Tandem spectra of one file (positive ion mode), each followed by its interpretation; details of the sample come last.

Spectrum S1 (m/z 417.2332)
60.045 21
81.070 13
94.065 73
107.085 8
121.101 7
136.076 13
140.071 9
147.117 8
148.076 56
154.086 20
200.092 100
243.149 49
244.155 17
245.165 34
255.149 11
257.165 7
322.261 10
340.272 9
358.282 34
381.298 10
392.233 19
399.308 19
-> Fragments with one fitting formula: 154.086 C8H12NO2+, 147.117 C11H15+, 140.071 C7H10NO2+, 136.076 C8H10NO+, 121.101 C9H13+, 107.085 C8H11+, 94.065 C6H8N+, 81.070 C6H9+, 60.045 C2H6NO+. No formula scored well. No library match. Observed at 318 s.

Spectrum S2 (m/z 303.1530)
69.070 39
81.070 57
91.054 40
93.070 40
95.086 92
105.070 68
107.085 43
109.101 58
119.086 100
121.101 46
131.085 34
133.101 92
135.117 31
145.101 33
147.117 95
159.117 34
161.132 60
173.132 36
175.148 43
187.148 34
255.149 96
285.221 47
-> Losses from the precursor: CH4S to 255.149. Fragments with one fitting formula: 173.132 C13H17+, 161.132 C12H17+, 159.117 C12H15+, 147.117 C11H15+, 145.101 C11H13+, 135.117 C10H15+, 133.101 C10H13+, 131.085 C10H11+, 121.101 C9H13+, 119.086 C9H11+, 109.101 C8H13+, 107.085 C8H11+, 105.070 C8H9+, 95.086 C7H11+, 93.070 C7H9+, 91.054 C7H7+, 81.070 C6H9+, 69.070 C5H9+. Formula candidates: C17H23N2OS+ 0.40. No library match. Observed at 319 s.

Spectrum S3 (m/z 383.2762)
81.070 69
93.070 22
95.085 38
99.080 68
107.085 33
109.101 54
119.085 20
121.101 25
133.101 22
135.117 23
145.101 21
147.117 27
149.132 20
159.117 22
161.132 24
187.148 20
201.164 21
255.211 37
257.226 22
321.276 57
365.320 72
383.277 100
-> Fragments with one fitting formula: 161.132 C12H17+, 159.117 C12H15+, 149.132 C11H17+, 147.117 C11H15+, 145.101 C11H13+, 135.117 C10H15+, 133.101 C10H13+, 121.101 C9H13+, 119.085 C9H11+, 109.101 C8H13+, 107.085 C8H11+, 99.080 C6H11O+, 95.085 C7H11+, 93.070 C7H9+, 81.070 C6H9+. No formula scored well. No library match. Observed at 319 s.

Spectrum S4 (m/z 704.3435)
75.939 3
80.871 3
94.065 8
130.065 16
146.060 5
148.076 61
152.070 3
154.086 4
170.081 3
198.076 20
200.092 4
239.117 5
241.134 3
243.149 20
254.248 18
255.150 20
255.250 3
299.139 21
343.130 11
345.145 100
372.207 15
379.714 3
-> Fragments with one fitting formula: 130.065 C9H8N+, 94.065 C6H8N+. No formula scored well. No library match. Observed at 319 s.

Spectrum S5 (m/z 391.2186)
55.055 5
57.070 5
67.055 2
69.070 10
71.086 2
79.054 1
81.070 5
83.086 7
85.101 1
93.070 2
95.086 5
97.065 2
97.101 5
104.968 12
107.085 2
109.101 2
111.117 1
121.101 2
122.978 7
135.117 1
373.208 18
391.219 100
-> Losses from the precursor: H2O to 373.208. Fragments with one fitting formula: 135.117 C10H15+, 121.101 C9H13+, 111.117 C8H15+, 109.101 C8H13+, 107.085 C8H11+, 97.101 C7H13+, 97.065 C6H9O+, 95.086 C7H11+, 93.070 C7H9+, 85.101 C6H13+, 83.086 C6H11+, 81.070 C6H9+, 79.054 C6H7+, 71.086 C5H11+, 69.070 C5H9+, 67.055 C5H7+, 57.070 C4H9+, 55.055 C4H7+. No formula scored well. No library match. Observed at 322 s.

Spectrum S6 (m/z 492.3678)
100.076 100 (C5H10NO+)
101.060 8 (C5H9O2+)
107.085 5 (C8H11+)
109.101 3
118.086 26 (C5H12NO2+)
121.101 3
135.117 5 (C10H15+)
147.117 4
149.132 3
161.133 4
200.128 9 (C10H18NO3+)
201.164 3
202.083 3
211.148 3
215.179 6 (C16H23+)
229.159 3
229.195 3
321.257 7
339.268 12
456.347 85 (C29H46NO3+ loss of 2 H2O)
474.357 16 (C29H48NO4+ loss of H2O)
492.370 3 (C29H50NO5+ precursor)
-> [M+H]+ of C29H49NO5; probably Val-DCA, CC(C)C(NC(=O)CCC(C)C1CCC2C3CCC4CC(O)CCC4(C)C3CC(O)C12C)C(=O)O or a near isomer. Likely class: Steroids and steroid derivatives. Observed at 323 s.

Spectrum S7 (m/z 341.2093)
81.070 5 (C6H9+)
93.070 2 (C7H9+)
95.086 4 (C7H11+)
107.086 2 (C8H11+)
109.101 3 (C8H13+)
121.101 2 (C9H13+)
123.117 2 (C9H15+)
131.085 2 (C10H11+)
133.101 2 (C10H13+)
145.101 2 (C11H13+)
157.101 2 (C12H13+)
159.117 2 (C12H15+)
214.097 2 (C12H15NaO2+•)
230.162 2
231.165 3
235.130 6 (C12H20NaO3+)
270.230 2
271.232 4
311.198 2 (C19H28NaO2+ loss of CH2O)
323.201 2
323.265 18
341.209 100 (C20H30NaO3+ precursor)
-> The ion is C20H30NaO3+. Another ion of the same compound would help confirm this. Observed at 325 s.

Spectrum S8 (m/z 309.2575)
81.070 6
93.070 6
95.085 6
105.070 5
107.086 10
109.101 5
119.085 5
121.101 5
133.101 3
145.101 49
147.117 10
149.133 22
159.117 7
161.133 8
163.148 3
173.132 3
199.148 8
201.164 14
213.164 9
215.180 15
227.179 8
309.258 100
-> Formula candidates: C23H33+ 0.89. Assuming C23H33+: fragment formulas: 227.179 C17H23+, 215.180 C16H23+, 213.164 C16H21+, 201.164 C15H21+, 199.148 C15H19+, 173.132 C13H17+, 163.148 C12H19+, 161.133 C12H17+, 159.117 C12H15+, 149.133 C11H17+, 147.117 C11H15+, 145.101 C11H13+, 133.101 C10H13+, 121.101 C9H13+, 119.085 C9H11+, 109.101 C8H13+, 107.086 C8H11+, 105.070 C8H9+, 95.085 C7H11+, 93.070 C7H9+, 81.070 C6H9+. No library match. Observed at 328 s.

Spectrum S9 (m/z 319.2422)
67.055 6 (C5H7+)
81.070 13 (C6H9+)
93.070 8 (C7H9+)
95.086 15 (C7H11+)
105.070 8 (C8H9+)
107.086 8 (C8H11+)
109.101 14 (C8H13+)
119.086 14 (C9H11+)
121.101 7 (C9H13+)
131.085 7 (C10H11+)
133.101 8 (C10H13+)
145.101 9 (C11H13+)
159.117 6 (C12H15+)
171.117 11 (C13H15+)
189.164 6 (C14H21+)
209.133 12 (C16H17+)
211.149 9 (C16H19+)
223.148 8 (C17H19+ loss of C7H12)
225.163 7 (C17H21+ loss of C7H10)
263.180 8 (C20H23+ loss of C4H8)
301.216 13
319.241 100 (C24H31+ precursor)
-> Best ion formula, uncertain: C24H31+. Another ion of the same compound would help confirm this. Observed at 329 s.

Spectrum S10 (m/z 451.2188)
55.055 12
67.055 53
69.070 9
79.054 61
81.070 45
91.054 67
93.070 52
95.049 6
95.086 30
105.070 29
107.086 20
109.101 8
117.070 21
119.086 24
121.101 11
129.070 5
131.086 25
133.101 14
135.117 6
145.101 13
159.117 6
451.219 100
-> Fragments with one fitting formula: 159.117 C12H15+, 145.101 C11H13+, 135.117 C10H15+, 133.101 C10H13+, 131.086 C10H11+, 129.070 C10H9+, 121.101 C9H13+, 119.086 C9H11+, 117.070 C9H9+, 109.101 C8H13+, 107.086 C8H11+, 105.070 C8H9+, 95.086 C7H11+, 95.049 C6H7O+, 93.070 C7H9+, 91.054 C7H7+, 81.070 C6H9+, 79.054 C6H7+, 69.070 C5H9+, 67.055 C5H7+, 55.055 C4H7+. Formula candidates: C20H35O11+ 0.37. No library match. Observed at 330 s.

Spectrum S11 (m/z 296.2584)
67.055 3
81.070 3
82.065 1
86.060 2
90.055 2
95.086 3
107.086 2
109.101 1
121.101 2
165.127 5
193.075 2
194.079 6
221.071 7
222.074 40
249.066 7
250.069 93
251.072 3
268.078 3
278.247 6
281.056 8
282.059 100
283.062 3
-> The ion is C18H34NO2+. This scan alone may not settle the call. Much of the strong signal is not assigned to this ion. Observed at 332 s.

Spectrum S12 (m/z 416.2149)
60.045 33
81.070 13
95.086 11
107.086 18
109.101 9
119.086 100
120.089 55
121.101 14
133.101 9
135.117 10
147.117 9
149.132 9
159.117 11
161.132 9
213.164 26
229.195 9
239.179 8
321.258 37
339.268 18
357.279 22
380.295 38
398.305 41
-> Fragments with one fitting formula: 161.132 C12H17+, 159.117 C12H15+, 149.132 C11H17+, 147.117 C11H15+, 135.117 C10H15+, 133.101 C10H13+, 121.101 C9H13+, 119.086 C9H11+, 109.101 C8H13+, 107.086 C8H11+, 95.086 C7H11+, 81.070 C6H9+, 60.045 C2H6NO+. No formula scored well. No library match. Observed at 334 s.

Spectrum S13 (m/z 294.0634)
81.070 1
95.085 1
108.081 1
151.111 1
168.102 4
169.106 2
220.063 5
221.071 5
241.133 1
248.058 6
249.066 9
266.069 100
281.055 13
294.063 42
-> Losses from the precursor: CO to 266.069. Formula candidates: C13H13ClN3O3+ 0.12. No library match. Observed at 335 s.

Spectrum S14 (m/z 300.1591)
57.070 7 (C4H9+)
71.086 6 (C5H11+)
72.081 91 (C4H10N+)
73.084 8
81.070 6 (C6H9+)
83.086 4 (C6H11+)
85.101 4 (C6H13+)
89.107 4
95.086 8 (C7H11+)
109.101 6 (C8H13+)
123.117 3
145.101 5 (C11H13+)
196.169 3
211.206 8
212.210 4
228.233 3
240.139 9 (C16H18NO+ loss of C2H4O2)
254.154 19 (C17H20NO+ loss of CH2O2)
282.149 60 (C18H20NO2+ loss of H2O)
282.279 100
283.283 61
300.160 32 (C18H22NO3+ precursor)
-> Best ion formula, uncertain: C18H22NO3+. Observed at 335 s.

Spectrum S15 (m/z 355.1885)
81.070 27 (C6H9+)
93.070 17 (C7H9+)
95.086 22 (C7H11+)
105.070 17 (C8H9+)
107.086 27 (C8H11+)
109.101 19 (C8H13+)
119.086 18 (C9H11+)
121.101 19 (C9H13+)
133.101 21 (C10H13+)
145.101 60 (C11H13+)
147.117 21 (C11H15+)
149.133 24 (C11H17+)
159.117 32 (C12H15+)
161.133 17 (C12H17+)
199.148 22 (C15H19+)
213.164 31 (C16H21+)
216.076 23 (C11H13NaO3+•)
227.179 30 (C17H23+)
309.257 73
319.242 26
337.253 83
355.191 100 (C20H28NaO4+ precursor)
-> The ion is C20H28NaO4+. Another ion of the same compound would help confirm this. Observed at 339 s.

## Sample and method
Source given for the study: environmental samples
Mass spectrometer: Q Exactive
Study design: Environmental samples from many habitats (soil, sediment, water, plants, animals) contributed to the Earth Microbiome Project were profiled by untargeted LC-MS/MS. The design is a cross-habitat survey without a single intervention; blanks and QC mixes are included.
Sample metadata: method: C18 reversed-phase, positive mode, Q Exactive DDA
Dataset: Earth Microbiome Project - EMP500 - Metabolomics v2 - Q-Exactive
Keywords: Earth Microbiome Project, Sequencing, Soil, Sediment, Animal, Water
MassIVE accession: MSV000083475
